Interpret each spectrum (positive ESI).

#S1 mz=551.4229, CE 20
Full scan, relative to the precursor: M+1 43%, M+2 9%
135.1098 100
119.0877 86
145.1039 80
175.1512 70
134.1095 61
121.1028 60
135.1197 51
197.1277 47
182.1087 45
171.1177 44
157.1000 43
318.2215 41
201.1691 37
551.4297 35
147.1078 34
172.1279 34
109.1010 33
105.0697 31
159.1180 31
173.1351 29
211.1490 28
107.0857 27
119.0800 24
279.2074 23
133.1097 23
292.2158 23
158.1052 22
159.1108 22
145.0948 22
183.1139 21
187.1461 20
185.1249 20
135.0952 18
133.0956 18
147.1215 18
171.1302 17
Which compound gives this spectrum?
Ion formula probably C40H55O+. Some main peaks are unassigned, so the spectrum may be mixed. Retention 3.4 min.

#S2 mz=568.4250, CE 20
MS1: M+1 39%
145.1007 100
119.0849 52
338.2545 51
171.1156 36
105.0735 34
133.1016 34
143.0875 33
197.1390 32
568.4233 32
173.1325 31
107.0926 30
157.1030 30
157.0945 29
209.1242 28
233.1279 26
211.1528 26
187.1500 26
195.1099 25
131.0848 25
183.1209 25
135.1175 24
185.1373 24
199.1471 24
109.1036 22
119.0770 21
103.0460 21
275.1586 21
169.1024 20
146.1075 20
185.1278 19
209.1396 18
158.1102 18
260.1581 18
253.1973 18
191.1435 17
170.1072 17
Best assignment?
Ion formula probably C40H55O2+. What was isolated is the M+1 isotope of that ion. Retention 3.4 min.

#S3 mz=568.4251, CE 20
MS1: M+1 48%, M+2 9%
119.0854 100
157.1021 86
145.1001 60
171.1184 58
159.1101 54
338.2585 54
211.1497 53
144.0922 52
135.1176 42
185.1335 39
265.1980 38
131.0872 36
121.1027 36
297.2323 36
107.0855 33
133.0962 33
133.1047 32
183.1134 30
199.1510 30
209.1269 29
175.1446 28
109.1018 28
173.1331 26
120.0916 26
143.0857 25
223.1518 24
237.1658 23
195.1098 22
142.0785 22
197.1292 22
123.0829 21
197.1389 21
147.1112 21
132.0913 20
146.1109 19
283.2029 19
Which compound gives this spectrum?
Ion formula probably C40H55O2+. What was isolated is the M+1 isotope of that ion. Retention 3.4 min.

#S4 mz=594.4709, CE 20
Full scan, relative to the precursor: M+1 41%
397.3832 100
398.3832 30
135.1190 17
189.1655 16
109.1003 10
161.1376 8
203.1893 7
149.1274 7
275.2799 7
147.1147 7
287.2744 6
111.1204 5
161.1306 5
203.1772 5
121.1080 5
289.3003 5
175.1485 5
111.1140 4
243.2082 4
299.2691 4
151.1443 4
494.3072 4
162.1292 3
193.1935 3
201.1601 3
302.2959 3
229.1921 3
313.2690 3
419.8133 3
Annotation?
[M+NH4]+ of C35H60O6; a weak lead is Daucosterol, CCC(CCC(C)C1CCC2C3CC=C4CC(OC5OC(CO)C(O)C(O)C5O)CCC4(C)C3CCC12C)C(C)C or something close to it. Retention 3.4 min.
Peaks:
- 397.3832 C29H49+
- 287.2744 C21H35+
- 243.2082 C18H27+
- 203.1772 C15H23+
- 189.1655 C14H21+
- 175.1485 C13H19+
- 161.1306 C12H17+
- 109.1003 C8H13+
Ranked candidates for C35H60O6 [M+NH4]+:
- Daucosterol, CCC(CCC(C)C1CCC2C3CC=C4CC(OC5OC(CO)C(O)C(O)C5O)CCC4(C)C3CCC12C)C(C)C 36%
- CCC(CCC(C)C1CCC2C3CC=C4C(OC5OC(CO)C(O)C(O)C5O)CCCC4(C)C3CCC12C)C(C)C 5%
- CCC(CCC(C)C1CCC2C3CC=C4CC(OC5OC(O)C(O)C(O)C5CO)CCC4(C)C3CCC12C)C(C)C 4%
- CCC(CCC(C)C1CCC2C3CC=C4CC(OC5OC(CO)C(O)C(O)C5O)CCC4(C)C3CC(C)C12)C(C)C 4%
- something else 51%

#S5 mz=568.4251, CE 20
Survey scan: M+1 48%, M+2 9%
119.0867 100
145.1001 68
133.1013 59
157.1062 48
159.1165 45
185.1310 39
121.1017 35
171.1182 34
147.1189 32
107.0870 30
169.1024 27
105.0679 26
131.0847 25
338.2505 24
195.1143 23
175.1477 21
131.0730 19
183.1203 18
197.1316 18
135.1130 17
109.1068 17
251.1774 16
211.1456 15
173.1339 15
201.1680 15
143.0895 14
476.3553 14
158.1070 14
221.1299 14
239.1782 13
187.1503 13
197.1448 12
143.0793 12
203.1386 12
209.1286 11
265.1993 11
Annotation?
Ion formula probably C40H55O2+. What was isolated is the M+1 isotope of that ion. Retention 3.4 min.

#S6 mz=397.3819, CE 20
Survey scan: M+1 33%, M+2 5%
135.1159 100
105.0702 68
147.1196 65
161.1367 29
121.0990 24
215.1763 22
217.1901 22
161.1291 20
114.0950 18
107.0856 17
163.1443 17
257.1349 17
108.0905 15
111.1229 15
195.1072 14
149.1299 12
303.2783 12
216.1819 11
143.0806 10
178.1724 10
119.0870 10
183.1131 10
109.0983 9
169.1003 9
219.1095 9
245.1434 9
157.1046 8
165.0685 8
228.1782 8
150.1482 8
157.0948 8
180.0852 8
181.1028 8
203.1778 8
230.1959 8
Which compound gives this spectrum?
Ion formula probably C29H49+. May be an in-source fragment. Some main peaks are unassigned, so the spectrum may be mixed. Retention 3.4 min.

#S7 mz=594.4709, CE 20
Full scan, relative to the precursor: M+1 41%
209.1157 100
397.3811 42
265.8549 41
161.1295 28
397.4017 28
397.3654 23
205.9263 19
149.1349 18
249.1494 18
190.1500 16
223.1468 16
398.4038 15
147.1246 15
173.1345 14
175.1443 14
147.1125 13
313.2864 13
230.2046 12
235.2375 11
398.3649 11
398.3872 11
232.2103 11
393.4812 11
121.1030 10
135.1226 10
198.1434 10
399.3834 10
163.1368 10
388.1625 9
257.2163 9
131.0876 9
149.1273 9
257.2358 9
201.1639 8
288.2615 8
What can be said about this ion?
[M+NH4]+ of C35H60O6; a weak lead is Daucosterol, CCC(CCC(C)C1CCC2C3CC=C4CC(OC5OC(CO)C(O)C(O)C5O)CCC4(C)C3CCC12C)C(C)C or something close to it. Retention 3.4 min.
Peaks:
- 399.3834 C25H51O3+
- 398.4038 C25H52NO2+
- 398.3649 C24H48NO3+
- 397.4017 C26H53O2+
- 397.3811 C29H49+
- 397.3654 C25H49O3+
- 313.2864 C23H37+
- 249.1494 C15H21O3+
- 223.1468 C17H19+
- 209.1157 C12H17O3+
- 201.1639 C15H21+
- 173.1345 C13H17+

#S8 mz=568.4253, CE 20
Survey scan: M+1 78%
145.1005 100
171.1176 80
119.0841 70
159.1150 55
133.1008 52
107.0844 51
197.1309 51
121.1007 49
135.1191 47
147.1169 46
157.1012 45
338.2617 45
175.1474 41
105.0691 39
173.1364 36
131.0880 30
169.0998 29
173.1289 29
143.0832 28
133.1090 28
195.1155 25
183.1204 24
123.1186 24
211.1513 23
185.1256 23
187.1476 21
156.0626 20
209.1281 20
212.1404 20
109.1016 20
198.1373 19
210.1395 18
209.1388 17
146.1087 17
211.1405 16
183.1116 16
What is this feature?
Composition C40H55O2+; not identified further. What was isolated is the M+1 isotope of that ion. Retention 3.4 min.

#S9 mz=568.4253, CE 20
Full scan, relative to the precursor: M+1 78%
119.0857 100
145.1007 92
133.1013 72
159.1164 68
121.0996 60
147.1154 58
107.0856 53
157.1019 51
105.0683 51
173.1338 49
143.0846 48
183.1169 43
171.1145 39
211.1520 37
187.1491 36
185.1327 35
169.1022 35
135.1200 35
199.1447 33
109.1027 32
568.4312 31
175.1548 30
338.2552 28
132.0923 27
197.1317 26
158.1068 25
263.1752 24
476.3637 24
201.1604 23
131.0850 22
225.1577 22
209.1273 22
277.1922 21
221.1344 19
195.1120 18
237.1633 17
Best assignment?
Ion formula probably C40H55O2+. What was isolated is the M+1 isotope of that ion. Retention 3.5 min.

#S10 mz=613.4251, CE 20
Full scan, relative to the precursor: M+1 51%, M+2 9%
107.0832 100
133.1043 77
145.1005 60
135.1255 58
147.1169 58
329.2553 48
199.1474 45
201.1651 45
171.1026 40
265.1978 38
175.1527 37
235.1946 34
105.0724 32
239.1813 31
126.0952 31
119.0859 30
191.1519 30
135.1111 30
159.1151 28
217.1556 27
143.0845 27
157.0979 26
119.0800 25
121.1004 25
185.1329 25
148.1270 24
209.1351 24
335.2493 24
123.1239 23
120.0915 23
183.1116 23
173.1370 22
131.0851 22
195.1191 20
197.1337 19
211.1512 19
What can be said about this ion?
Fragments with one fitting formula: 135.1111 C5H15N2O2+, 119.0800 C4H11N2O2+. Retention 3.5 min.

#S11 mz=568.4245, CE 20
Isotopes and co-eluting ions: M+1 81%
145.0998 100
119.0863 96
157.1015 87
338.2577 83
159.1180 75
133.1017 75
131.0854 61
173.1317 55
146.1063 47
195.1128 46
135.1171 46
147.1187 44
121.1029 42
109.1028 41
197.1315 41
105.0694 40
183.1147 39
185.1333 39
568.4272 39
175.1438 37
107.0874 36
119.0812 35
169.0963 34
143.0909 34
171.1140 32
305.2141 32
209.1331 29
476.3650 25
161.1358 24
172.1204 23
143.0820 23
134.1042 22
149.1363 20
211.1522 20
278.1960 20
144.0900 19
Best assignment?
Ion formula probably C40H55O2+. What was isolated is the M+1 isotope of that ion. Retention 3.5 min.

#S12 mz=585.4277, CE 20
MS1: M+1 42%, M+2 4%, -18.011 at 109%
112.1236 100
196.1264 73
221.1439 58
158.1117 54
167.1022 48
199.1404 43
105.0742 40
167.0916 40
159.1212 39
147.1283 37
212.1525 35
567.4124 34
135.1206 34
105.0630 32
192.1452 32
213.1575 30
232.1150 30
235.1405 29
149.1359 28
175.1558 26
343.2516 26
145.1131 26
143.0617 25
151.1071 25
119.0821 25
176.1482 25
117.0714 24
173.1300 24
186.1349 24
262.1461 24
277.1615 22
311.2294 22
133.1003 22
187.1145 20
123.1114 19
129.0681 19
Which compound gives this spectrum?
Ion formula probably C40H57O3+. Another ion of the same compound would help confirm this. Some main peaks are unassigned, so the spectrum may be mixed. Retention 3.5 min.

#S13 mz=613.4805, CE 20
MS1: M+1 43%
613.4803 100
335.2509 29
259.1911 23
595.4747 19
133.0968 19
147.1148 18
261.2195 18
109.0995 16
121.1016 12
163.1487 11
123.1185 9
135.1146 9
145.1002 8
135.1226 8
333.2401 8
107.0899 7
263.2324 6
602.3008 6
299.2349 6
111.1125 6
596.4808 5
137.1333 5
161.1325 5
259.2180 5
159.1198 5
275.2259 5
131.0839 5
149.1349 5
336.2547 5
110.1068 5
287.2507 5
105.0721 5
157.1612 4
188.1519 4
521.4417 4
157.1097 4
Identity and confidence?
Ion formula probably C39H65O5+. Retention 3.5 min.

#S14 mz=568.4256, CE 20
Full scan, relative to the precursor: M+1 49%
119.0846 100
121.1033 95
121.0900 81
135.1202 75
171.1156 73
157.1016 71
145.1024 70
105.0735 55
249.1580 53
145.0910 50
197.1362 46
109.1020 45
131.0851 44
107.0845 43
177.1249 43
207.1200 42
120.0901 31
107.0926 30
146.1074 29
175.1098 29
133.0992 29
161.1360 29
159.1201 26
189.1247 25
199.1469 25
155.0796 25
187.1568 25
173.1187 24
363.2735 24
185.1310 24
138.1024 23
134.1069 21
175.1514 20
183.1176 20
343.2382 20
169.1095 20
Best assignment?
Ion formula probably C40H55O2+. What was isolated is the M+1 isotope of that ion. Retention 3.5 min.

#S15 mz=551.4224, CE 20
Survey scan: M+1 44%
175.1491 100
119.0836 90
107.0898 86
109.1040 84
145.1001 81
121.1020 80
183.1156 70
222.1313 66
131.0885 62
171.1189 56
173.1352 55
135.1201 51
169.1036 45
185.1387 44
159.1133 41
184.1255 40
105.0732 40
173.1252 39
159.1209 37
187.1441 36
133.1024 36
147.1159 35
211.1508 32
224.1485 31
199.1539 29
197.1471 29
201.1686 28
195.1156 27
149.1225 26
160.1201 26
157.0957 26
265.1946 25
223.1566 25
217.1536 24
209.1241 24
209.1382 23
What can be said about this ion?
Ion formula probably C40H55O+. Some main peaks are unassigned, so the spectrum may be mixed. Retention 3.5 min.

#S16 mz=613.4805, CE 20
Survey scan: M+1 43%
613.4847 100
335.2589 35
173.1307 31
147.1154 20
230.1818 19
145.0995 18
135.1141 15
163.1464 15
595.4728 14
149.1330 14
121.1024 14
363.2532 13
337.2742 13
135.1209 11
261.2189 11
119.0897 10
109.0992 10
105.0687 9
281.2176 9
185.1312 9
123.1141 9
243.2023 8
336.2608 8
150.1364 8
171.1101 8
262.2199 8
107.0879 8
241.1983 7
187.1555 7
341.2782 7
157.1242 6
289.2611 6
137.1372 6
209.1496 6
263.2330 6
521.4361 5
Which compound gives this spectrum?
C39H65O5+; most likely C39H64O5 as [M+H]+. No structure assigned. Retention 3.5 min.
Peaks:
- 613.4847 precursor
- 595.4728 C39H63O4+ loss of H2O
- 521.4361 C36H57O2+ loss of C3H8O3
- 363.2532 C22H35O4+
- 337.2742 C21H37O3+
- 335.2589 C21H35O3+
- 261.2189 C18H29O+
- 185.1312 C14H17+
- 173.1307 C13H17+
- 163.1464 C12H19+
- 157.1242 C9H17O2+
- 149.1330 C11H17+
- 147.1154 C11H15+
- 145.0995 C11H13+
- 105.0687 C8H9+

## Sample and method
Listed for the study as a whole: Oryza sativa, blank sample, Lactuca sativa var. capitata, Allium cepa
Acquired on: Waters Xevo G2 Q-Tof
Run details: tissue: leaf, stem; growth med: soil (promix and vermiculite); organism: Allium tuberosum
Data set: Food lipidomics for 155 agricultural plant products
